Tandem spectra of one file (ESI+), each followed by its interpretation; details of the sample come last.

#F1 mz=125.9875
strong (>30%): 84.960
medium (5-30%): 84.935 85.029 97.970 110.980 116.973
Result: Likely inorganic or metal-containing ion. A better scan would help confirm this. Observed at 5.2 min.

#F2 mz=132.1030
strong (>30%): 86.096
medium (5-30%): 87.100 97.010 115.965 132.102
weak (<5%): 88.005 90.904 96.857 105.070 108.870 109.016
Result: [M+H]+ of C6H13NO2; a weak lead is Leucine, CC(C)CC(N)C(=O)O or something close to it. Observed at 5.5 min.
Peak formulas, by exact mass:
m/z 86.096 C5H12N+ (CH2O2 lost)
m/z 132.102 precursor
Chance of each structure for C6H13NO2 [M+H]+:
Leucine, CC(C)CC(N)C(=O)O (52%)
Isoleucine, CCC(C)C(N)C(=O)O (7%)
something else (41%)

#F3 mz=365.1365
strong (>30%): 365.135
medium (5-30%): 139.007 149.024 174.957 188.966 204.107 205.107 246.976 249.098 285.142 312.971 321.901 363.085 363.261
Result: Ion formula probably C20H22NaO5+. Another ion of the same compound would help confirm this. Observed at 5.5 min.

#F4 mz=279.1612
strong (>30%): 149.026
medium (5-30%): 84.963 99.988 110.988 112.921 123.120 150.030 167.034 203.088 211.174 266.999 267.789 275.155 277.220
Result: Ion formula probably C16H23O4+. Some main peaks are unassigned, so the spectrum may be mixed. Observed at 5.7 min.

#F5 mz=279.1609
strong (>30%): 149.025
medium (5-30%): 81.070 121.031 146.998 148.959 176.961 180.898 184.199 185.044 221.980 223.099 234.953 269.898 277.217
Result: Likely formula C16H22O4 ([M+H]+, ion C16H23O4+). Some main peaks are unassigned, so the spectrum may be mixed. Observed at 5.7 min.

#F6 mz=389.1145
strong (>30%): 207.033 223.064 225.044 299.063
medium (5-30%): 149.043 150.044 157.017 167.056 191.002 224.057 226.034 227.040 300.063 355.072
Result: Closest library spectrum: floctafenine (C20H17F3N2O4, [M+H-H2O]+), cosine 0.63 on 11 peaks; too weak to name it. Observed at 5.8 min.

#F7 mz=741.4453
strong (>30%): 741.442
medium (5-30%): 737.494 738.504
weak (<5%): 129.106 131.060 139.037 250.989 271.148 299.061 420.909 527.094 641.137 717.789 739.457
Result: Fragments with one fitting formula: 131.060 C8H7N2+. Observed at 5.9 min.

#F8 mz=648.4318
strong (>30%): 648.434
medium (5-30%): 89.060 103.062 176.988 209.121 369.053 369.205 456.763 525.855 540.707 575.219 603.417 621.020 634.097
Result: Ion formula probably C33H62NO11+. This spectrum alone may not be enough to confirm it. Observed at 5.9 min.

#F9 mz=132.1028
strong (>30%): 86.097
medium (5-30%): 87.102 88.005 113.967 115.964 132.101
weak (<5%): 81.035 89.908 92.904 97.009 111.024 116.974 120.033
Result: Likely formula C6H13NO2 ([M+H]+, ion C6H14NO2+). A better scan would help confirm this. Observed at 6.0 min.
Peak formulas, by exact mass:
m/z 86.097 C5H12N+ (CH2O2 lost)
m/z 132.101 precursor
Chance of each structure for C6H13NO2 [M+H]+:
Leucine, CC(C)CC(N)C(=O)O (47%)
Isoleucine, CCC(C)C(N)C(=O)O (6%)
something else (47%)

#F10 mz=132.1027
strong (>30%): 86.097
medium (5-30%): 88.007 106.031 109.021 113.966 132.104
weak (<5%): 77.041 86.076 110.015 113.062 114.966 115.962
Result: Likely formula C6H13NO2 ([M+H]+, ion C6H14NO2+). Class: Carboxylic acids and derivatives. A better scan would help confirm this. Observed at 6.0 min.
Peak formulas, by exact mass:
m/z 86.097 C5H12N+ (CH2O2 lost)
Chance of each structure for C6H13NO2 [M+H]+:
Leucine, CC(C)CC(N)C(=O)O (47%)
Isoleucine, CCC(C)C(N)C(=O)O (6%)
something else (47%)

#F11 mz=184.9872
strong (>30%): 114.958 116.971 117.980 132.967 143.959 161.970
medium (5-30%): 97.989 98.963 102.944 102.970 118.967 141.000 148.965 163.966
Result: Likely inorganic or metal-containing ion. Observed at 6.2 min.

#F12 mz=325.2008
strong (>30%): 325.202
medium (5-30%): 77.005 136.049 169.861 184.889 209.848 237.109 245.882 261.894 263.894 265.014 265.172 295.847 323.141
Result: Ion formula probably C16H30NaO5+. Another ion of the same compound would help confirm this. Observed at 6.2 min.

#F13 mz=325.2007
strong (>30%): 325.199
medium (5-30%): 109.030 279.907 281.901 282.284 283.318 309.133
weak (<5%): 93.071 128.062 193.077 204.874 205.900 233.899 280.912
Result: Ion formula probably C16H30NaO5+. Another ion of the same compound would help confirm this. Observed at 6.2 min.

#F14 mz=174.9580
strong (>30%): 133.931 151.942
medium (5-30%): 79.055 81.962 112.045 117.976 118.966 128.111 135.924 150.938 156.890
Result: Likely inorganic or metal-containing ion. Observed at 6.3 min.

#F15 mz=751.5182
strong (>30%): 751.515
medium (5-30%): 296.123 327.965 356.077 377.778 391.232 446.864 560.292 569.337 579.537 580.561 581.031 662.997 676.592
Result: Ion formula probably C37H76NaO13+. Another ion of the same compound would help confirm this. Observed at 6.3 min.

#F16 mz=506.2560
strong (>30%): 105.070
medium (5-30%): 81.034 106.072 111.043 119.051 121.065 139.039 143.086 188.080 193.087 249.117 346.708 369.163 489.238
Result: Ion formula probably C30H36NO6+. A better scan would help confirm this. Observed at 6.5 min.
Peak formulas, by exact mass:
m/z 81.034 C5H5O+
m/z 105.070 C8H9+
m/z 121.065 C8H9O+
m/z 139.039 C7H7O3+
m/z 143.086 C11H11+
m/z 193.087 C11H13O3+
m/z 249.117 C17H15NO+•

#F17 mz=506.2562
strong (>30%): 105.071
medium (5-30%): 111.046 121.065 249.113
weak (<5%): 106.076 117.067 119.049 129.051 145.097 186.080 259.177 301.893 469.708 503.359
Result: Ion formula probably C30H36NO6+. A better scan would help confirm this. Observed at 6.5 min.
Peak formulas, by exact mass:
m/z 105.071 C8H9+
m/z 119.049 C8H7O+
m/z 121.065 C8H9O+
m/z 249.113 C14H17O4+
Chance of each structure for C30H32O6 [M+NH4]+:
Cc1ccc(C2OCC(C3OC(c4ccc(C)cc4)OC4COC(c5ccc(C)cc5)OC43)O2)cc1 (12%)
something else (88%)

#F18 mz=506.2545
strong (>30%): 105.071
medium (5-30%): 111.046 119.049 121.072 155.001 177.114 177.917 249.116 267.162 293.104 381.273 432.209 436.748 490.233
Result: Ion formula probably C30H36NO6+. A better scan would help confirm this. Observed at 6.5 min.
Peak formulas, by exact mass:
m/z 105.071 C8H9+
m/z 119.049 C8H7O+
m/z 249.116 C17H15NO+•
m/z 293.104 C15H17O6+
Chance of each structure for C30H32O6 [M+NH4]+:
Cc1ccc(C2OCC(C3OC(c4ccc(C)cc4)OC4COC(c5ccc(C)cc5)OC43)O2)cc1 (12%)
something else (88%)

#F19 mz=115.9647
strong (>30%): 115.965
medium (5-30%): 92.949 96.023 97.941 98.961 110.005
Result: Likely inorganic or metal-containing ion. Observed at 6.6 min.

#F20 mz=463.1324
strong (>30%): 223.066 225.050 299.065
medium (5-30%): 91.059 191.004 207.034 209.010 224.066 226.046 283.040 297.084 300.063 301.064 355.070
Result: Ion formula probably C23H22F3N2O3S+. Observed at 6.6 min.

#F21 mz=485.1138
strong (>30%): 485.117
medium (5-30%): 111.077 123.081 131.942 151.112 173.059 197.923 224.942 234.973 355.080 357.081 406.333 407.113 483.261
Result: Fragments with one fitting formula: 151.112 C10H15O+, 123.081 C8H11O+. Observed at 6.6 min.

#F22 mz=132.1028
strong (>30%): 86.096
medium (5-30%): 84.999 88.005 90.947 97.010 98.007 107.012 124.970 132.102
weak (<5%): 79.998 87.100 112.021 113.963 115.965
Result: [M+H]+ of C6H13NO2; a weak lead is Leucine, CC(C)CC(N)C(=O)O or something close to it. Observed at 6.6 min.
Peak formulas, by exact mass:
m/z 86.096 C5H12N+ (CH2O2 lost)
m/z 132.102 precursor
Chance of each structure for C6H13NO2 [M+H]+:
Leucine, CC(C)CC(N)C(=O)O (65%)
Isoleucine, CCC(C)C(N)C(=O)O (6%)
something else (29%)

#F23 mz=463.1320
strong (>30%): 223.065 225.044 299.064
medium (5-30%): 149.048 167.056 191.002 207.031 209.012 224.070 226.047 281.050 298.087 300.065 355.074
Result: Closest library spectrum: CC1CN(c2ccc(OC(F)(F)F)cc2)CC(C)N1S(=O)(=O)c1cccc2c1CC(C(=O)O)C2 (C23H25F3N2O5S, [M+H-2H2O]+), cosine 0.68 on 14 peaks; too weak to name it. Observed at 6.6 min.

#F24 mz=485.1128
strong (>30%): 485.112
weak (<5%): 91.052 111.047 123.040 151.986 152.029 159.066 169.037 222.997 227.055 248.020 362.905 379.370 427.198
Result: Ion formula probably C23H21F3N2NaO3S+. Another ion of the same compound would help confirm this. Observed at 6.6 min.
Peak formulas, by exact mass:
m/z 169.037 C8H6N2NaO+
m/z 248.020 C9H8F2NO3S+
m/z 485.112 precursor

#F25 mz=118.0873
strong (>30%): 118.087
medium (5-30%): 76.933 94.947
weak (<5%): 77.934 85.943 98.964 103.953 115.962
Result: Composition C5H12NO2+; not identified further. A better scan would help confirm this. Observed at 6.6 min.

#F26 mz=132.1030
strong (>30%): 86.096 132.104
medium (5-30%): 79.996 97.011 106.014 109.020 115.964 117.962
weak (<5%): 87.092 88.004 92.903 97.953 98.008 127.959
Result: [M+H]+ of C6H13NO2; a weak lead is Leucine, CC(C)CC(N)C(=O)O or something close to it. Observed at 6.6 min.
Peak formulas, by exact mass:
m/z 86.096 C5H12N+ (CH2O2 lost)
m/z 132.104 precursor
Chance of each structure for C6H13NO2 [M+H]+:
Leucine, CC(C)CC(N)C(=O)O (51%)
Isoleucine, CCC(C)C(N)C(=O)O (7%)
something else (42%)

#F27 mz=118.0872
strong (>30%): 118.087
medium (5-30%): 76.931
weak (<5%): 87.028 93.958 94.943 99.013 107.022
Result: Ion formula probably C5H12NO2+. A better scan would help confirm this. Observed at 6.6 min.

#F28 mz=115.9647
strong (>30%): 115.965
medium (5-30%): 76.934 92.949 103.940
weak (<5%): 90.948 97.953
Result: Likely inorganic or metal-containing ion. Observed at 6.6 min.

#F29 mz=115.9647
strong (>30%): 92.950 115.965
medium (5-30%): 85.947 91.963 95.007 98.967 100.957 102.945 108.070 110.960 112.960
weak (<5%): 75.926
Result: Likely inorganic or metal-containing ion. A better scan would help confirm this. Observed at 6.7 min.

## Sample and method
Acquired on: maXis
Run type: blank
Study: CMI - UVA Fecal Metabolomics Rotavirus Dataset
Tags: CMI, GNPS, Fecal, Metabolomics
